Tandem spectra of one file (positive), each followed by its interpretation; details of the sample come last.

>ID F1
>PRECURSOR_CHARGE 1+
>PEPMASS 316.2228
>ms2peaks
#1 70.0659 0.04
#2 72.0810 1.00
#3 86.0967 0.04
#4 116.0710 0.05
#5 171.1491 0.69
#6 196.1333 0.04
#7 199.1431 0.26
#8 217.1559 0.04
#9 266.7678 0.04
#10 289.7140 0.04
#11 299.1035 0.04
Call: [M+H]+ of C15H29N3O4; probably CC(C)C(N)C(=O)NC(C(=O)NC(C(=O)O)C(C)C)C(C)C or a near isomer. Retention time: 1.8 min.
Peaks:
199.1431 = C10H19N2O2+
196.1333 = C11H18NO2+
171.1491 = C9H19N2O+
116.0710 = C5H10NO2+
72.0810 = C4H10N+
Possible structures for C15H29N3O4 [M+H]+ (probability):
CC(C)C(N)C(=O)NC(C(=O)NC(C(=O)O)C(C)C)C(C)C (0.70)
other (0.30)

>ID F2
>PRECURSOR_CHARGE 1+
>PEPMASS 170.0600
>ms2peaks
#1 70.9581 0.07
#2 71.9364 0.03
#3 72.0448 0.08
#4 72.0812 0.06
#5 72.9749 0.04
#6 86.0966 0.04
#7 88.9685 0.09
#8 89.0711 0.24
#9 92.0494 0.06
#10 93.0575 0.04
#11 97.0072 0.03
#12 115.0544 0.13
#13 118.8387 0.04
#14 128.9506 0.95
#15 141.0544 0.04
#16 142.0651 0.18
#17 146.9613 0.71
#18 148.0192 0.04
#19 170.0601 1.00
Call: Ion formula C11H8NO+; adduct and structure open. Some main peaks are unassigned, so the spectrum may be mixed. Retention time: 1.8 min.

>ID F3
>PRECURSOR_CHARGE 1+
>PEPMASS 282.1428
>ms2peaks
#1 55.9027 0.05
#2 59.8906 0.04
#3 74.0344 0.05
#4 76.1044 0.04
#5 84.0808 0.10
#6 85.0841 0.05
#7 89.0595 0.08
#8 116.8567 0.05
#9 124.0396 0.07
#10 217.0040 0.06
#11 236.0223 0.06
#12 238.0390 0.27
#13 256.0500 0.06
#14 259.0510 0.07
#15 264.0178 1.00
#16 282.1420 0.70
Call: Low-mass fragments fit 89.0595 C4H9O2+, 84.0808 C5H10N+. Retention time: 1.8 min.

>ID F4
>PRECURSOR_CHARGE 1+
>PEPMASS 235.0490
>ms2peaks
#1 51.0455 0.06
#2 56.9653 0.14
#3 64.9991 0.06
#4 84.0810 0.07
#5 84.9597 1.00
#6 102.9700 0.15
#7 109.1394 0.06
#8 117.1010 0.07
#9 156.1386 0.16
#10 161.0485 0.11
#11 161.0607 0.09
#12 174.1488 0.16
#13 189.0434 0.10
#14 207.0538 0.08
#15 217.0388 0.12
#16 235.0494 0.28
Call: Likely inorganic or metal-containing ion. A better scan would help confirm this. Retention time: 1.8 min.

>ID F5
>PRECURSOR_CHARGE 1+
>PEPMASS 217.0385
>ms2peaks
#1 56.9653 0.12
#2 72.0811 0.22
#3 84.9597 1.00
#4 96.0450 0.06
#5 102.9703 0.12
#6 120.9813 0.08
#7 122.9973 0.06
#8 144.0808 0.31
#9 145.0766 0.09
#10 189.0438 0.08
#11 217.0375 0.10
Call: Low-mass fragments fit 96.0450 C5H6NO+. Retention time: 1.8 min.

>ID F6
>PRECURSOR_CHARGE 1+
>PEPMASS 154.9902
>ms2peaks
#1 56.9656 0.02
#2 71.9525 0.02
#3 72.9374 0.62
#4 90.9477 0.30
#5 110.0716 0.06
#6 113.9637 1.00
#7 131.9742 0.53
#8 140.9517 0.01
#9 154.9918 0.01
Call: Likely inorganic or metal-containing ion. Retention time: 1.9 min.

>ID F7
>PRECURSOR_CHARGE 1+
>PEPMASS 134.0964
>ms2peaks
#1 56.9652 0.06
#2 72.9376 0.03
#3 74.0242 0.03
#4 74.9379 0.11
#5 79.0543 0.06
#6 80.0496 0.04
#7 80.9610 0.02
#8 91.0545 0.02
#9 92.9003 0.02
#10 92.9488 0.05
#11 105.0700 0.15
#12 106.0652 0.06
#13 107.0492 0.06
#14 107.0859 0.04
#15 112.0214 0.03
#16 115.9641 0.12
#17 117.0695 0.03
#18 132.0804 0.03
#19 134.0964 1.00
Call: Ion formula C9H12N+; adduct and structure open. May be an in-source fragment. Retention time: 1.9 min.

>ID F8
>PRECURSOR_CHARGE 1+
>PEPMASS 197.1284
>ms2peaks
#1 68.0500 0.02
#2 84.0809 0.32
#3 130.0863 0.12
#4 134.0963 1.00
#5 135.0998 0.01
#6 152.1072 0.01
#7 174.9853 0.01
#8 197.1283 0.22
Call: [M+H]+ of C10H16N2O2, probably alpha-Amino-1H-pyrrole-1-hexanoic acid, NC(CCCCn1cccc1)C(=O)O. Retention time: 1.9 min.
Peaks:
197.1283 = C10H17N2O2+ precursor
134.0963 = C9H12N+ (loss of CH5NO2)
130.0863 = C6H12NO2+ from *CCCCC(N)C(=O)O
84.0809 = C5H10N+
Possible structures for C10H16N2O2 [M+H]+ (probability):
alpha-Amino-1H-pyrrole-1-hexanoic acid, NC(CCCCn1cccc1)C(=O)O (0.72)
other (0.28)

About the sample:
Organism: Mus musculus
Instrument: Q Exactive
Method: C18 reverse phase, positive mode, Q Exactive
Treatment: BBS (control)
Strain: C57BL/6N
Material: stool
Extract: methanol-water (1:1)
Latitude and longitude as deposited: 42.06 N, 87.67 W
Time: pre sleep deprivation
Sleep: ad libitum
Title: ONR Primary - Stool
Repository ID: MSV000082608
